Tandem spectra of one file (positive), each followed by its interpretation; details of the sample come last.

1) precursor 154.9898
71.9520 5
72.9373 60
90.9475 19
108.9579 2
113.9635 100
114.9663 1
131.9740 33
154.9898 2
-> Reads as inorganic or metal-containing ion. (p = 0.80). Retention 4.6 min.

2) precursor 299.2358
62.0212 5
81.0698 7 C6H9+
85.0651 7 C5H9O+
95.0856 8 C7H11+
145.1013 8 C11H13+ (loss of C10H18O)
157.1015 7 C12H13+ (loss of C9H18O)
159.1169 15 C12H15+ (loss of C9H16O)
225.1622 9
239.1790 10 C18H23+ (loss of C3H8O)
271.2051 97 C19H27O+ (loss of C2H4)
281.2263 60 C21H29+ (loss of H2O)
299.2363 100 C21H31O+ precursor
-> Composition C21H31O+; not identified further. This scan alone may not settle the call. (p = 0.92). Retention 4.6 min.

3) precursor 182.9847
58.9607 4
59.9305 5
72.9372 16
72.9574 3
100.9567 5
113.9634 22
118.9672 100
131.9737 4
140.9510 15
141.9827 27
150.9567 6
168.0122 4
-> Reads as inorganic or metal-containing ion. (p = 0.80). Retention 4.7 min.

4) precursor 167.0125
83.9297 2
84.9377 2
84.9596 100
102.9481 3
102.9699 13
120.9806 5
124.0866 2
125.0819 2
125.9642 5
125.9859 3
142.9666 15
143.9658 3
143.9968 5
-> Reads as inorganic or metal-containing ion. (p = 0.80). Retention 4.7 min.

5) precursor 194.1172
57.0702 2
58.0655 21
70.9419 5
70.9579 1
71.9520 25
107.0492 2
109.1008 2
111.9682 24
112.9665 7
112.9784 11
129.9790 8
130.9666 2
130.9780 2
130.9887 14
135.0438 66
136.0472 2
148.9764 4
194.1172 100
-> Ion C11H16NO2+, likely [M]+ of C11H16NO2; structure open. Retention 4.7 min.

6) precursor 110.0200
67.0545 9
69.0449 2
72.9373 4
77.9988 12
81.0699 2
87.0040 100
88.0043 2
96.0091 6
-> Reads as magnesium adduct ion (MgC2H4N3O+). This scan alone may not settle the call. (p = 0.90). Retention 4.8 min.

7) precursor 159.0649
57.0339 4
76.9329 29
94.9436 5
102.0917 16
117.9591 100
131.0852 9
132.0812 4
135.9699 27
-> Reads as inorganic or metal-containing ion. (p = 0.80). Retention 4.8 min.

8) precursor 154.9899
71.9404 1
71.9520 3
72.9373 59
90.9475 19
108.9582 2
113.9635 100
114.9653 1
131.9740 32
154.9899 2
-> Reads as inorganic or metal-containing ion. (p = 0.80). Retention 4.8 min.

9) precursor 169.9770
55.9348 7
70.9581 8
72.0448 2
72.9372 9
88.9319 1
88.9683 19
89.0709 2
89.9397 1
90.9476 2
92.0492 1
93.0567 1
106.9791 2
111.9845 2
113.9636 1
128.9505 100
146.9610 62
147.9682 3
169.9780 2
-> Reads as inorganic or metal-containing ion. (p = 0.80). Retention 4.8 min.

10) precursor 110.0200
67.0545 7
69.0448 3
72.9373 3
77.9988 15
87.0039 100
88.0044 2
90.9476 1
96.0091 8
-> Reads as magnesium adduct ion (MgC2H4N3O+). This scan alone may not settle the call. (p = 0.90). Retention 4.9 min.

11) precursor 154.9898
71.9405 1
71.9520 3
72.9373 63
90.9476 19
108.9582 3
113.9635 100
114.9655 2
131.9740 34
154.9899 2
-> Reads as inorganic or metal-containing ion. (p = 0.80). Retention 5.0 min.

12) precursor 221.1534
81.0699 8 C6H9+ (loss of C8H12O2)
90.9766 6
93.0696 7 C7H9+ (loss of C7H12O2)
105.0696 7 C8H9+ (loss of C6H12O2)
107.0854 25 C8H11+ (loss of C6H10O2)
113.1154 7
113.9637 8
121.1007 7 C9H13+ (loss of C5H8O2)
133.1011 7 C10H13+ (loss of C4H8O2)
138.9589 43
156.9694 100
159.1166 7 C12H15+ (loss of C2H6O2)
161.1323 73 C12H17+ (loss of C2H4O2)
175.1479 20 C13H19+ (loss of CH2O2)
179.9849 7
185.1319 12 C14H17+ (loss of 2 H2O)
203.1428 31 C14H19O+ (loss of H2O)
221.1531 29 C14H21O2+ precursor
-> Ion C14H21O2+, likely [M+H]+ of C14H20O2; structure open. (p = 0.90). Retention 5.0 min.
Ranked candidates for C14H20O2 [M+H]+: C=C1CCCC2(C)CC3OC(=O)CC3CC12 (0.10) | something else (0.90)

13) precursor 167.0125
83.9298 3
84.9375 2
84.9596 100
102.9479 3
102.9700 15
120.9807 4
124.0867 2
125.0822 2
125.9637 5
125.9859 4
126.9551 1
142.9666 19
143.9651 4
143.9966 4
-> Reads as inorganic or metal-containing ion. (p = 0.80). Retention 5.0 min.

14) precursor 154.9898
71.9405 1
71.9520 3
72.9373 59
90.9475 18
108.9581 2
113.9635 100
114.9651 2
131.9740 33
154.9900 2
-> Reads as inorganic or metal-containing ion. (p = 0.80). Retention 5.2 min.

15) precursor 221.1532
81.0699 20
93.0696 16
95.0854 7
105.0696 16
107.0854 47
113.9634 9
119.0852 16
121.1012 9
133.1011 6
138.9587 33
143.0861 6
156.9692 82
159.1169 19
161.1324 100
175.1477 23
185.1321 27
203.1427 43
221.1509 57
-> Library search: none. No confident formula. Neutral losses: H2O to 203.1427, 2 H2O to 185.1321, CH2O2 to 175.1477, C2H4O2 to 161.1324. Fragments with one fitting formula: 161.1324 C12H17+, 159.1169 C12H15+, 133.1011 C10H13+, 121.1012 C9H13+, 119.0852 C9H11+, 107.0854 C8H11+, 105.0696 C8H9+, 95.0854 C7H11+, 93.0696 C7H9+, 81.0699 C6H9+. Retention 5.2 min.

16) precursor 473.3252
80.9478 12
81.0338 5 C5H5O+
104.0791 5
113.8767 4
135.1159 6 C10H15+
149.0960 20 C10H13O+
161.1326 7 C12H17+
166.1367 5
185.1330 10 C14H17+
187.1480 6 C14H19+
266.9722 6
296.7399 6
453.9561 5
473.3233 100 C29H45O5+ precursor
-> Ion formula probably C29H45O5+. (p = 0.74). Retention 5.2 min.
Ranked candidates for C29H44O5 [M+H]+: Hecogenin acetate, CC(=O)OC1CCC2(C)C(CCC3C2CC(=O)C2(C)C3CC3OC4(CCC(C)CO4)C(C)C32)C1 (0.13) | C=C(C=CC(O)C(C)(C)C(=O)OCC)C1CCC2C(=CC=C3CC(O)CC(O)C3)CCCC12C (0.04) | CC(=O)OCC1(C)CCC2(C)C(=CCC3C4(C)CCC(OC(C)=O)C(C)(C)C4CCC32C)C1=O (0.03) | something else (0.80)

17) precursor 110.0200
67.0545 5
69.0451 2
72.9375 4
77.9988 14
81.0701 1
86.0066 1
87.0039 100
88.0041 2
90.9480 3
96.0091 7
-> Reads as magnesium adduct ion (MgC2H4N3O+). This scan alone may not settle the call. (p = 0.90). Retention 5.2 min.

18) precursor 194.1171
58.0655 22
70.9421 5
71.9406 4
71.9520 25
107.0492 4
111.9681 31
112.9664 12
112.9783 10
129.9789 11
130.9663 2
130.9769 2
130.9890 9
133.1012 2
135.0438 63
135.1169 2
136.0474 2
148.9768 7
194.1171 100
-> Ion C11H16NO2+, likely [M]+ of C11H16NO2; structure open. Retention 5.2 min.

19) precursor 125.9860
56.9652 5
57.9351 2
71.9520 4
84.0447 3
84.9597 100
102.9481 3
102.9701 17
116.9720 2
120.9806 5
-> Reads as calcium adduct ion (CaC3H4NO2+). (p = 0.65). Retention 5.3 min.

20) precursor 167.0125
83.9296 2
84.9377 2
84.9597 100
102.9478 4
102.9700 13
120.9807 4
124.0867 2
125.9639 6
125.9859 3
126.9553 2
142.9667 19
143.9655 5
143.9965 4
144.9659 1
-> Reads as inorganic or metal-containing ion. (p = 0.80). Retention 5.3 min.

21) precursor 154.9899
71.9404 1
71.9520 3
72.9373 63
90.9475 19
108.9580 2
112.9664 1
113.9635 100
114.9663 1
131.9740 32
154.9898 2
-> Reads as inorganic or metal-containing ion. (p = 0.80). Retention 5.3 min.

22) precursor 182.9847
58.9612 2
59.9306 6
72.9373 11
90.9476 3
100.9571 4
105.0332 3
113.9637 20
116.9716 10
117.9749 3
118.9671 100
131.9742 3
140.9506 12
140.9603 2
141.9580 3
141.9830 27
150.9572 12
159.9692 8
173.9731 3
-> Reads as inorganic or metal-containing ion. (p = 0.80). Retention 5.4 min.

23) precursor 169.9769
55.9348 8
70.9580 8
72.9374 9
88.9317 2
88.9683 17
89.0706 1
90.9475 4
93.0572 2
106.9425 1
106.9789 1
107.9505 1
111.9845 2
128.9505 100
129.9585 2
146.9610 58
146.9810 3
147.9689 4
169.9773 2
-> Reads as inorganic or metal-containing ion. (p = 0.80). Retention 5.5 min.

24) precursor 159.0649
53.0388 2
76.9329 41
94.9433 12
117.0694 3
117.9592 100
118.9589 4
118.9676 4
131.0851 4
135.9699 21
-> Reads as inorganic or metal-containing ion. (p = 0.80). Retention 5.5 min.

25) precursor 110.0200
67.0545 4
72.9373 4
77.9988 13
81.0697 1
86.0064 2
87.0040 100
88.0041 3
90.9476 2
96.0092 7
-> Reads as magnesium adduct ion (MgC2H4N3O+). This scan alone may not settle the call. (p = 0.90). Retention 5.6 min.

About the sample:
Organism: Rattus
Acquired on: Q Exactive
Preparation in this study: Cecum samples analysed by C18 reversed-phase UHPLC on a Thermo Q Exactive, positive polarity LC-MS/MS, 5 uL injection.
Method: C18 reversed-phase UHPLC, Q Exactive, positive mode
Material: cecum
Title: SEED - Rat Cecum
Repository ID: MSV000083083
